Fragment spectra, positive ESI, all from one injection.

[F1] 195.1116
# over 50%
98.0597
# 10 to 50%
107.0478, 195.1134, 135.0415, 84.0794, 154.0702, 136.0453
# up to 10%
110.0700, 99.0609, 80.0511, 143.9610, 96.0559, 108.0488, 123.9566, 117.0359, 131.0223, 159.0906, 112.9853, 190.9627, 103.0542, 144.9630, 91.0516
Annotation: The ion is C10H15N2O2+. This scan alone may not settle the call. tR 128 s.

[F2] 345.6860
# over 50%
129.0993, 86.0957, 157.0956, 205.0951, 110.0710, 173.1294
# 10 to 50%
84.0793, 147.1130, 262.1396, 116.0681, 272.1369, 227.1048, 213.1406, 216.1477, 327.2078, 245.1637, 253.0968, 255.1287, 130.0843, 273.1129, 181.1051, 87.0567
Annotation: Small ions: 110.0710 C5H8N3+, 86.0957 C5H12N+. Commonly read as 110.0710 (histidine immonium), 86.0957 (leucine or isoleucine immonium), though other structures fit. No formula scored well. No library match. tR 129 s.

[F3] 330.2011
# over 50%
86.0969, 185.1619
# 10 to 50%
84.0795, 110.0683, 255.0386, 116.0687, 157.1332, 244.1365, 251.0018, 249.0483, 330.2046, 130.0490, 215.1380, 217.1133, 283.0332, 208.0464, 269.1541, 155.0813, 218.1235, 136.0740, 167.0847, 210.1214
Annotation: Tentative composition C15H28N3O5+. This scan alone may not settle the call. tR 129 s.

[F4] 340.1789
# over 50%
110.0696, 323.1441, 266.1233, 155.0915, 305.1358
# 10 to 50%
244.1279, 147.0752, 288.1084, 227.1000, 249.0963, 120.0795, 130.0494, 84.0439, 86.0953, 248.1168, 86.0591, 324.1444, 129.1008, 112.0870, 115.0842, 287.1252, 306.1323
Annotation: Tentative composition C18H22N5O2+. This scan alone may not settle the call. Much of the strong signal is not assigned to this ion. tR 134 s.

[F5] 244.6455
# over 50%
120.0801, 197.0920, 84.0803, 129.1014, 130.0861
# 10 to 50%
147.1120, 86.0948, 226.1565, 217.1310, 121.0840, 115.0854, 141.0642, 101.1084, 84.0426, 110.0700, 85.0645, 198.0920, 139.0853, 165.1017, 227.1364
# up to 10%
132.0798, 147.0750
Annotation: No formula scored well. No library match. tR 136 s.

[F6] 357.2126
# over 50%
86.0954, 129.1011, 226.1176 [C10H16N3O3+ (C6H13NO2 lost)]
# 10 to 50%
187.1079 [C8H15N2O3+ (C8H14N2O2 lost)], 115.0860 [C5H11N2O+], 84.0801 [C5H10N+], 84.0433, 148.0594, 130.0493 [C5H8NO3+], 143.1190, 110.0698, 102.0532, 198.1251, 199.1087 [C9H15N2O3+ (C7H14N2O2 lost)], 183.1491 [C10H19N2O+ (C6H10N2O4 lost)], 339.2027 [C16H27N4O4+ (H2O lost)], 227.1062, 181.1327 [C10H17N2O+ (C6H12N2O4 lost)], 342.2482, 242.1483, 261.1448 [C11H21N2O5+ (C5H8N2 lost)], 197.1287 [C10H17N2O2+ (C6H12N2O3 lost)]
Annotation: C16H29N4O5+; most likely C16H28N4O5 as [M+H]+. No structure assigned. Confidence 0.90. tR 142 s.

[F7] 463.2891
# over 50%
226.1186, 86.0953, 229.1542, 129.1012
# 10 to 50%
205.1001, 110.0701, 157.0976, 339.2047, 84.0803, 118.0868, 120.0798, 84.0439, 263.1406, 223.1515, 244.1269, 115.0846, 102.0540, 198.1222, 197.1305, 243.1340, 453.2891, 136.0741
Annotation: Small ions: 120.0798 C8H10N+, 118.0868 C5H12NO2+, 102.0540 C4H8NO2+, 84.0803 C5H10N+, 84.0439 C4H6NO+. Commonly read as 120.0798 (phenylalanine immonium), 84.0803 (lysine or pipecolate immonium), 84.0439 (glutamate or glutamine fragment), though other structures fit. No formula scored well. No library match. tR 158 s.

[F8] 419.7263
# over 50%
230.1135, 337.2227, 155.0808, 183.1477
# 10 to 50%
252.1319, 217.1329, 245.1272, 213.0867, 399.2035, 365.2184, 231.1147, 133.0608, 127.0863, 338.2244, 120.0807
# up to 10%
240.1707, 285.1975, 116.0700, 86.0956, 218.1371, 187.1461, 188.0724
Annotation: Small ions: 120.0807 C8H10N+, 116.0700 C5H10NO2+, 86.0956 C5H12N+. No formula scored well. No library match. tR 158 s.

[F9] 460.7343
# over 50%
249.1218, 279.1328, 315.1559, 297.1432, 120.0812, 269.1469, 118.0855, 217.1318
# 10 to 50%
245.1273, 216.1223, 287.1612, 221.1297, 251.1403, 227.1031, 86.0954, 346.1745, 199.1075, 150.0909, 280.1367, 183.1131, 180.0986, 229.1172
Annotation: Small ions: 120.0812 C8H10N+, 118.0855 C5H12NO2+, 86.0954 C5H12N+. Commonly read as 120.0812 (phenylalanine immonium), 86.0954 (leucine or isoleucine immonium), though other structures fit. No formula scored well. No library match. tR 164 s.

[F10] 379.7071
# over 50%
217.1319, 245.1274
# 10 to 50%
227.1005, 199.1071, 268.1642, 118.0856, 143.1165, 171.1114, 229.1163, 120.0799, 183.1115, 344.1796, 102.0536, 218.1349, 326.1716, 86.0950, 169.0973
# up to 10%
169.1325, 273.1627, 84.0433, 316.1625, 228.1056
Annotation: Small ions: 120.0799 C8H10N+, 118.0856 C5H12NO2+. Commonly read as 120.0799 (phenylalanine immonium), though other structures fit. No formula scored well. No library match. tR 166 s.

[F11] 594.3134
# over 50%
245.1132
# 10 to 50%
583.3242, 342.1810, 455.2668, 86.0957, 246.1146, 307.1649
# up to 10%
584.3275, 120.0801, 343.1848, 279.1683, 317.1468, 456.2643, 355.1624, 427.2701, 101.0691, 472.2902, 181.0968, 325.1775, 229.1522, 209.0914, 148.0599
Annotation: Small ions: 120.0801 C8H10N+, 86.0957 C5H12N+. No formula scored well. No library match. tR 170 s.

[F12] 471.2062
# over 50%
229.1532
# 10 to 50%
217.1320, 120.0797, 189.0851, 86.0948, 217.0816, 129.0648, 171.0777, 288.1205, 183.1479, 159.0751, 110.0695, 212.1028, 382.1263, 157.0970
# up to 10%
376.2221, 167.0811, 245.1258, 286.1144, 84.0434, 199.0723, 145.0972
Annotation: Small ions: 145.0972 C6H13N2O2+. No formula scored well. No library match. tR 172 s.

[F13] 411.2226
# over 50%
169.1326 [C9H17N2O+], 215.1402 [C10H19N2O3+ (C9H12N2O3 lost)]
# 10 to 50%
197.1288 [C10H17N2O2+], 84.0429, 167.0802, 367.2339 [C18H31N4O4+ (CO2 lost)], 155.0800, 338.1330 [C15H20N3O6+ (C4H11N lost)], 213.0868 [C9H13N2O4+ (C10H18N2O2 lost)], 409.2097, 272.1602 [C12H22N3O4+ (C7H9NO2 lost)], 195.0745, 127.0862 [C6H11N2O+], 241.0788, 339.1423 [C15H21N3O6+•], 226.1563
# up to 10%
129.0671, 391.1994, 368.2367, 264.1504 [C17H18N3+ (C2H13NO6 lost)], 268.1666 [C13H22N3O3+ (C6H9NO3 lost)], 120.0780
Annotation: Tentative composition C19H31N4O6+. This scan alone may not settle the call. Confidence 0.76. tR 176 s.

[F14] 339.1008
# over 50%
146.0262 [C5H8NO2S+ (C10H11NO3 lost)]
# 10 to 50%
100.0193, 147.0279, 105.0006 [C3H5O2S+], 205.0915 [C12H15NS+•]
# up to 10%
247.1012, 155.1509, 147.0734, 248.0055, 247.1720, 206.0515, 230.0735, 130.0654 [C9H8N+], 141.0632, 303.1377, 248.9367, 94.0424, 136.0771, 235.1276, 97.0832, 183.1847, 254.1262
Annotation: Tentative composition C15H19N2O5S+. This scan alone may not settle the call. Confidence 0.79. tR 177 s.

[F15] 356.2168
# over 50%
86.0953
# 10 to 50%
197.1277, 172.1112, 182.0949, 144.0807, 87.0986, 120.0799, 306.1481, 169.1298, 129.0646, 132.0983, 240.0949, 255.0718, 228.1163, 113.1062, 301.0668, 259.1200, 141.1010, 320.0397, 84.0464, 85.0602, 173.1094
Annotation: Tentative composition C17H30N3O5+. This scan alone may not settle the call. tR 178 s.

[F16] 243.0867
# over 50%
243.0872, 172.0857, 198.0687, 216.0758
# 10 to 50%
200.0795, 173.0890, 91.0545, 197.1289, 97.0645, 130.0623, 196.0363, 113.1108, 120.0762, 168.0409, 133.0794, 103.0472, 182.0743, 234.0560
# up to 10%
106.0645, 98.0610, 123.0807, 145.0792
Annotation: Tentative composition C12H11N4O2+. tR 179 s.

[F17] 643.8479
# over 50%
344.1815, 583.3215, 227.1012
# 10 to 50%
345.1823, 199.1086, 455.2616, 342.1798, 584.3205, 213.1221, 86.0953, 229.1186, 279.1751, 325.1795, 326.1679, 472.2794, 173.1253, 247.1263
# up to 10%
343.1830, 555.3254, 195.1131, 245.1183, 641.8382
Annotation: No formula scored well. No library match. tR 180 s.

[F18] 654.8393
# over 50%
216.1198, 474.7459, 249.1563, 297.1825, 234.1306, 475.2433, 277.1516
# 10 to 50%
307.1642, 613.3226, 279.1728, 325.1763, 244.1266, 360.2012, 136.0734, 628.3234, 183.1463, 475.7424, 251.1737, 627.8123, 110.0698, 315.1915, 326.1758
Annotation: No formula scored well. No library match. tR 182 s.

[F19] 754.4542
# over 50%
360.1910
# 10 to 50%
263.1336, 296.1969 [C15H26N3O3+], 197.1266 [C8H15N5O+•], 361.1973, 215.1381 [C10H19N2O3+], 395.2635, 136.0755 [C8H10NO+], 159.0947, 226.1147 [C5H16N5O5+], 110.0722, 211.1404 [C6H19N4O4+], 120.0775 [C3H10N3O2+], 198.1283 [C14H16N+], 184.1543, 297.2060, 201.1211, 86.0947, 460.2642, 588.3140 [C28H42N7O7+ (C11H18O lost)], 217.1344 [C13H17N2O+], 169.1345 [C9H17N2O+]
Annotation: Tentative composition C39H60N7O8+. This scan alone may not settle the call. Confidence 0.60. tR 184 s.

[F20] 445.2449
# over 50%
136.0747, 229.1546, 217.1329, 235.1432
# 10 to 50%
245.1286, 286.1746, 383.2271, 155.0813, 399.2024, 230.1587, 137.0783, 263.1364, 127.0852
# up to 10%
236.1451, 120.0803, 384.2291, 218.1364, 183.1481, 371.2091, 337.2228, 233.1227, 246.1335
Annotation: Precursor loses C2H6O to 399.2024. Small ions: 120.0803 C8H10N+. Candidate ion formulas, none certain: C23H33N4O5+ (score 0.14, explains 86%). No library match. tR 187 s.

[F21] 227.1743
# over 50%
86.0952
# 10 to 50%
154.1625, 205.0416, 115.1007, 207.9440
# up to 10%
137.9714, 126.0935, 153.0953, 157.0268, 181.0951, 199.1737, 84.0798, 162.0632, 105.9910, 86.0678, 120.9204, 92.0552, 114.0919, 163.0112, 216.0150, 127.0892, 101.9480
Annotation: The ion is C12H23N2O2+. This scan alone may not settle the call. tR 191 s.

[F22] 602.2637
# over 50%
217.1314, 245.1259
# 10 to 50%
218.1353, 120.0813 [C8H10N+], 86.0964 [C5H12N+], 167.0823 [C8H11N2O2+], 230.1104, 340.1258 [C13H18N5O6+], 264.1351 [C13H18N3O3+], 226.1161, 183.1471, 360.1974, 263.1412, 110.0691, 528.4747, 487.2142, 129.1020 [C6H13N2O+], 136.0767, 434.1843, 245.0689, 365.2183 [C18H29N4O4+], 138.0528
Annotation: C29H40N5O7S+; most likely C29H39N5O7S as [M+H]+. No structure assigned. This scan alone may not settle the call. Confidence 0.89. tR 191 s.
Candidates for C29H39N5O7S [M+H]+, with the chance of each: CSCCC(NC(=O)C1CCC(=O)N1)C(=O)N1CCCC1C(=O)NC(Cc1ccccc1)C(=O)N1CCCC1C(=O)O (in silico): 18%; not listed: 82%

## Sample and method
Organism: Cutibacterium acnes
Acquired on: maXis
Preparation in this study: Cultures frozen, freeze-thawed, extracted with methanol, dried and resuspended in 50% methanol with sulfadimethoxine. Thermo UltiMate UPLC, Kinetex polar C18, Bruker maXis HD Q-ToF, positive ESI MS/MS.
Time: 72 h anaerobic incubation
Medium: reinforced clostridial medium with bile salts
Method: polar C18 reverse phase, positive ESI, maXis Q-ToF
Extract: methanol
Strain: Propionibacterium acnes SK137
Material: bacterial culture
Dataset: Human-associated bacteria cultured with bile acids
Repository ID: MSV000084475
